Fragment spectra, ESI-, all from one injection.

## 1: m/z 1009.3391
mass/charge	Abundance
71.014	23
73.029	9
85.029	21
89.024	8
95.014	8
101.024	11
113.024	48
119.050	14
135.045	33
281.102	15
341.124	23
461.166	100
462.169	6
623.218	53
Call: Fragments with one fitting formula: 113.024 C5H5O3-, 101.024 C4H5O3-, 95.014 C5H3O2-, 89.024 C3H5O3-, 85.029 C4H5O2-, 73.029 C3H5O2-, 71.014 C3H3O2-. Possible markers: 113.024 (hexuronic acid or hexose fragment). Formula: undetermined. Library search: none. Collision energy 27.5.

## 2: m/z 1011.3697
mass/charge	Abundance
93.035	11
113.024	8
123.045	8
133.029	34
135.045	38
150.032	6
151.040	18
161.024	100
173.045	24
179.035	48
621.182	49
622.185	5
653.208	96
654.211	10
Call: Fragments with one fitting formula: 123.045 C7H7O2-, 113.024 C5H5O3-, 93.035 C6H5O-. Formula: undetermined. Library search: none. Collision energy 27.5.

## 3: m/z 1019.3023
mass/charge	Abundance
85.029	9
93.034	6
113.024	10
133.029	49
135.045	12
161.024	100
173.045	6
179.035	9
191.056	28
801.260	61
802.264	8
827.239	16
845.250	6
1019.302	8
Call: Best ion formula, uncertain: C47H55O25-. Estimated probability 0.83. Collision energy 27.5.
Assigned peaks: m/z 85.029 C4H5O2-; m/z 93.034 C6H5O-; m/z 113.024 C5H5O3-; m/z 133.029 C8H5O2-; m/z 135.045 C8H7O2-; m/z 161.024 C9H5O3-; m/z 173.045 C7H9O5-; m/z 179.035 C9H7O4-; m/z 191.056 C7H11O6-; m/z 1019.302 C47H55O25- precursor

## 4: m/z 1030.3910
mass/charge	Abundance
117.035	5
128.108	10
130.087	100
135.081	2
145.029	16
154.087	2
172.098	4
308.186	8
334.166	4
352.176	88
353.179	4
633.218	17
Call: Fragments with one fitting formula: 130.087 C6H12NO2-, 128.108 C7H14NO-. Formula: undetermined. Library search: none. Collision energy 27.5.

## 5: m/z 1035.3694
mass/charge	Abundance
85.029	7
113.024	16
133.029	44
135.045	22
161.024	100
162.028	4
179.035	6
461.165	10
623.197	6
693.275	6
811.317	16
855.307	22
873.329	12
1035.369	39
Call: Precursor loses C6H12O6 to 855.307. Fragments with one fitting formula: 113.024 C5H5O3-, 85.029 C4H5O2-. Possible markers: 113.024 (hexuronic acid or hexose fragment). Formula: undetermined. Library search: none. Collision energy 27.5.

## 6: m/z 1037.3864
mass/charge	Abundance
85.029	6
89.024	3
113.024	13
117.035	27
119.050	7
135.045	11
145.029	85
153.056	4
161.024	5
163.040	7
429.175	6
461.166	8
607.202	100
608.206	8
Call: Fragments with one fitting formula: 119.050 C8H7O-, 113.024 C5H5O3-, 85.029 C4H5O2-. Formula: undetermined. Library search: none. Collision energy 27.5.

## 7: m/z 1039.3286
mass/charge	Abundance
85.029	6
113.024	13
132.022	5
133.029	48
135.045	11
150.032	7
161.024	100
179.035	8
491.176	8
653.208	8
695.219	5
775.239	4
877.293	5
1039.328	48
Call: Fragments with one fitting formula: 113.024 C5H5O3-, 85.029 C4H5O2-. Formula: undetermined. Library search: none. Collision energy 27.5.

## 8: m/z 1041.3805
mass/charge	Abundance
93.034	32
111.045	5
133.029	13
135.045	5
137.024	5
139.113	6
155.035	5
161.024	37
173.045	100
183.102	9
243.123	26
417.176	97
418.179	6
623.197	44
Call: Fragments with one fitting formula: 139.113 C9H15O-, 111.045 C6H7O2-, 93.034 C6H5O-. Possible markers: 93.034 (phenolate). Formula: undetermined. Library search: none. Collision energy 27.5.

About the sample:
Study organism: Osmanthus fragrans
Mass spectrometer: Q Exactive
Project: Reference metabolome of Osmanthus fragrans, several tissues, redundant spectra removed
